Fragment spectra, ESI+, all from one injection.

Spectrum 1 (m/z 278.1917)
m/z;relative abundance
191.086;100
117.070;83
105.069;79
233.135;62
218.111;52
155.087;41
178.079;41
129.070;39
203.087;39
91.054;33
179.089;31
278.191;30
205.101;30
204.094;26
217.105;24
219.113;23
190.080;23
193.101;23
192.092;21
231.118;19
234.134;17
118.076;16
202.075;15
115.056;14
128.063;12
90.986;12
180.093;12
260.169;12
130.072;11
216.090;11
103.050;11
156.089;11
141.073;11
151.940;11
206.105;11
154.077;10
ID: Ion formula C20H24N+; adduct and structure open. Retention 705 s.

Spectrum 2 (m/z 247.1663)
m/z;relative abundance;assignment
124.086;100;C6H10N3+
148.086;24;C8H10N3+ (C4H9N3 lost)
107.060;13;C6H7N2+
165.114;12;C8H13N4+ (C4H6N2 lost)
83.059;9;C4H7N2+
107.968;8;
181.115;8;
83.988;8;
132.050;7;
202.053;7;
125.092;7;
205.116;7;
206.142;7;
156.079;7;
92.886;7;
232.164;6;
108.061;6;
190.120;6;
166.084;5;
213.061;5;
104.063;5;
189.117;5;
230.199;5;
124.025;5;
172.097;5;
142.084;5;
ID: Ion formula C12H19N6+; adduct and structure open. A better scan would help confirm this. (p = 0.92). Retention 584 s.

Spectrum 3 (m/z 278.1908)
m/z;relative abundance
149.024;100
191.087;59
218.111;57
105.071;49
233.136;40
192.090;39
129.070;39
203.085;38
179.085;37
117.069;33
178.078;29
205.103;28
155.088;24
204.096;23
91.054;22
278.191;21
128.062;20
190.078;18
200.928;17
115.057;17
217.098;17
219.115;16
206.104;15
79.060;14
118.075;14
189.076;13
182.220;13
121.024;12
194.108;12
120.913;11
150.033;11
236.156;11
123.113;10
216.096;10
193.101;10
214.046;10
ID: Ion formula C20H24N+; adduct and structure open. A better scan would help confirm this. Much of the strong signal is not assigned to this ion. Retention 512 s.

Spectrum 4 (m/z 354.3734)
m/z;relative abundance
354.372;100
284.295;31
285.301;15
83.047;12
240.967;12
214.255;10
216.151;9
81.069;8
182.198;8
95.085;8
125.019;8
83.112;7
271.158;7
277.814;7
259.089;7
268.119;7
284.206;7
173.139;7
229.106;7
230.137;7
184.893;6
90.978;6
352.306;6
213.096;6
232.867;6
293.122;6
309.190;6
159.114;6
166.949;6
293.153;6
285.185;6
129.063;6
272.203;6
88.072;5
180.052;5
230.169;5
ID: Best ion formula, uncertain: C23H48NO+. Retention 571 s.

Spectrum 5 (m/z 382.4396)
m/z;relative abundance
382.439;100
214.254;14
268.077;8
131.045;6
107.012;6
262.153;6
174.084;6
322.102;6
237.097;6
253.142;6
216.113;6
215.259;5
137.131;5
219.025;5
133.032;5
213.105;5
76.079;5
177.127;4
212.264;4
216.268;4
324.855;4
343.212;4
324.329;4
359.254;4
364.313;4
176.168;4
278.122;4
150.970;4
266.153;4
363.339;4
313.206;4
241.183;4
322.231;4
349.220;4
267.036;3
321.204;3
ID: Best ion formula, uncertain: C26H56N+. A better scan would help confirm this. Retention 495 s.

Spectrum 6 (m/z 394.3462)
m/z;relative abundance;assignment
394.347;100;C28H44N+ (precursor)
134.097;20;C9H12N+
323.263;5;
322.253;3;C23H32N+ (C5H12 lost)
135.099;2;
133.091;1;
106.068;1;
349.239;1;
206.122;1;
253.128;1;
324.267;1;
94.066;1;
304.233;1;
283.221;1;
149.068;1;
344.765;1;
190.159;1;
332.655;1;
171.123;1;
187.071;1;
247.303;1;
112.036;1;
381.052;1;
199.113;1;
258.180;1;
303.246;1;
348.989;1;
362.093;1;
256.077;1;
374.950;1;
336.286;1;
158.152;1;
243.120;1;
132.989;1;
266.014;1;
321.139;1;
ID: Ion C28H44N+, likely [M+H]+ of C28H43N; structure open. A better scan would help confirm this. (p = 0.92). Retention 589 s.
Candidates for C28H43N [M+H]+, with the chance of each: DODPA, CC(C)(C)CC(C)(C)c1ccc(Nc2ccc(C(C)(C)CC(C)(C)C)cc2)cc1, p=30%; CCC(C)CC(C)(C)c1ccc(Nc2ccc(C(C)(C)CC(C)(C)C)cc2)cc1, p=5%; something else, p=65%

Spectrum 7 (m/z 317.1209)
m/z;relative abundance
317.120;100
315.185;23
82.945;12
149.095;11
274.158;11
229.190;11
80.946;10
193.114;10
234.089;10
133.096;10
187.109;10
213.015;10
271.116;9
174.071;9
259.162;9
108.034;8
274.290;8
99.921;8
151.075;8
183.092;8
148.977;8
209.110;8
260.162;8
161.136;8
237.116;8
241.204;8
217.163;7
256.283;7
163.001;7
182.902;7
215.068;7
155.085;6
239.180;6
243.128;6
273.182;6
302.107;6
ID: Losses from the precursor: CH2O2 to 271.116. By mass alone: 133.096 C5H13N2O2+. Retention 621 s.

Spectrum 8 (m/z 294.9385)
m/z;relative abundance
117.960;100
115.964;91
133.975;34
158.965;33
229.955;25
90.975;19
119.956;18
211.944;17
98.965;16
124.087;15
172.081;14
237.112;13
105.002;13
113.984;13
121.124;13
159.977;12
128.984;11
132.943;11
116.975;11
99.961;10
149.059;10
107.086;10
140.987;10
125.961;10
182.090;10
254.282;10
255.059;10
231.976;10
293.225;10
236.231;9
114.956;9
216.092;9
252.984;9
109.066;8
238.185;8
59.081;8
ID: Unknown. Retention 713 s.

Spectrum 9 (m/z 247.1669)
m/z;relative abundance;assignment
124.086;100;C6H10N3+
148.088;58;C8H10N3+ (C4H9N3 lost)
186.139;10;
139.110;9;
166.102;9;
206.057;9;
148.114;8;
133.067;8;
165.119;8;
149.083;8;C7H9N4+ (C5H10N2 lost)
189.106;8;
119.057;7;
166.977;7;
126.111;7;
191.141;7;
109.098;6;
122.872;6;
215.138;6;
150.187;6;
147.063;6;
187.098;5;C10H11N4+ (C2H8N2 lost)
108.065;5;
206.134;4;
204.076;4;
107.059;3;
ID: Ion formula C12H19N6+; adduct and structure open. A better scan would help confirm this. (p = 0.96). Retention 553 s.

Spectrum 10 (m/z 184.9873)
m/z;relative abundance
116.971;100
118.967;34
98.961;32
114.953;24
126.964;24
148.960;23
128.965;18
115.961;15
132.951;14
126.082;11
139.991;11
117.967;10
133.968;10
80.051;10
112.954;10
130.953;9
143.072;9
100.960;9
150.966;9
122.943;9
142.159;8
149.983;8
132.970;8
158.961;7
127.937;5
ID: Reads as inorganic or metal-containing ion. (p = 0.80). Retention 686 s.

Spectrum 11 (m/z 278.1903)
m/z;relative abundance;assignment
149.023;100;
191.087;78;C15H11+ (C5H13N lost)
218.110;52;
105.069;50;C8H9+
117.069;48;C9H9+
179.087;42;C14H11+ (C6H13N lost)
91.054;37;C7H7+
233.135;36;
234.140;32;
193.100;31;C15H13+ (C5H11N lost)
203.087;27;
205.100;26;C16H13+ (C4H11N lost)
178.077;26;
192.092;25;
155.085;24;C12H11+
204.092;21;
278.192;21;C20H24N+ (precursor)
219.115;18;
103.053;18;C8H7+
190.079;17;
129.069;17;C10H9+
217.101;16;
206.105;16;
128.061;15;
77.042;13;
108.078;11;
141.069;11;C11H9+
188.219;11;
45.991;10;
98.097;10;C6H12N+
220.118;10;
145.093;10;
150.027;10;
127.055;9;C10H7+
176.068;9;
202.107;9;
ID: Ion formula C20H24N+; adduct and structure open. Likely class: Dibenzocycloheptenes. (p = 1.00). Retention 544 s.

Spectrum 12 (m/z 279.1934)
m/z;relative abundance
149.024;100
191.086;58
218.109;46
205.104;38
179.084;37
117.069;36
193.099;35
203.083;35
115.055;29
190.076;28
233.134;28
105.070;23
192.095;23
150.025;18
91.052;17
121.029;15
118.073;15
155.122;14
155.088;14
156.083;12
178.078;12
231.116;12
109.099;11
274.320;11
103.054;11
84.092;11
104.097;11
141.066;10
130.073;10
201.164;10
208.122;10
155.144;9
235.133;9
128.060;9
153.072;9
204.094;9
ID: Best ion formula, uncertain: C20H24N+. What was isolated is the M+1 isotope of that ion. Retention 485 s.

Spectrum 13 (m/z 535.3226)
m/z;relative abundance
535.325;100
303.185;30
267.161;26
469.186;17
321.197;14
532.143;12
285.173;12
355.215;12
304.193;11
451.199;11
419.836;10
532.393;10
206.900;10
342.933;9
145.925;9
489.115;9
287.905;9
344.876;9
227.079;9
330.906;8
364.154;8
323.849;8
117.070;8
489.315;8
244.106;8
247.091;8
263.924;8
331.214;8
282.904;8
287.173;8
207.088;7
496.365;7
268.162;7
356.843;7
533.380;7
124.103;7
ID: Losses from the precursor: CH2O2 to 489.315. By mass alone: 117.070 C9H9+. Retention 461 s.

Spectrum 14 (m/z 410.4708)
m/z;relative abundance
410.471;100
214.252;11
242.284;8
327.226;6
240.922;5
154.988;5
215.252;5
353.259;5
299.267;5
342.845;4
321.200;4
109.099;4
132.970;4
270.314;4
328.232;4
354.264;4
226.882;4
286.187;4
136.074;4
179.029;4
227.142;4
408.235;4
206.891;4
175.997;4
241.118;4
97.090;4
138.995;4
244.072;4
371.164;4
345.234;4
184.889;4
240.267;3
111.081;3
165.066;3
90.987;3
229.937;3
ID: Best ion formula, uncertain: C28H60N+. Retention 523 s.

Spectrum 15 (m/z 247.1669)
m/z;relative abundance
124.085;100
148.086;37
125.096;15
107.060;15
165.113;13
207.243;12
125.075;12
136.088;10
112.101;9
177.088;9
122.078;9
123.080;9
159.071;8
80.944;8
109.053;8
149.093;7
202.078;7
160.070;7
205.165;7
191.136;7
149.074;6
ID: Best ion formula, uncertain: C12H19N6+. A better scan would help confirm this. Much of the strong signal is not assigned to this ion. Retention 617 s.

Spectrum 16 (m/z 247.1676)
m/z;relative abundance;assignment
124.086;100;C6H10N3+
148.088;41;C8H10N3+ (C4H9N3 lost)
125.087;24;
107.058;19;
165.117;17;
83.059;12;C4H7N2+
221.154;12;
98.974;12;
106.089;12;
176.123;11;
166.100;10;
132.968;10;
121.107;8;
230.163;8;
64.005;8;
155.075;8;
100.969;7;
113.082;7;C4H9N4+
162.902;7;
186.058;5;
ID: Best ion formula, uncertain: C12H19N6+. A better scan would help confirm this. (p = 0.82). Retention 520 s.

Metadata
MS platform: maXis
Study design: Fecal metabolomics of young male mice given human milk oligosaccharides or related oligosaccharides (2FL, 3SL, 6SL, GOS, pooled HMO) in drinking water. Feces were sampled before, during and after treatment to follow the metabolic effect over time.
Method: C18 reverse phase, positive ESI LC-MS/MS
Run type: blank
Accession: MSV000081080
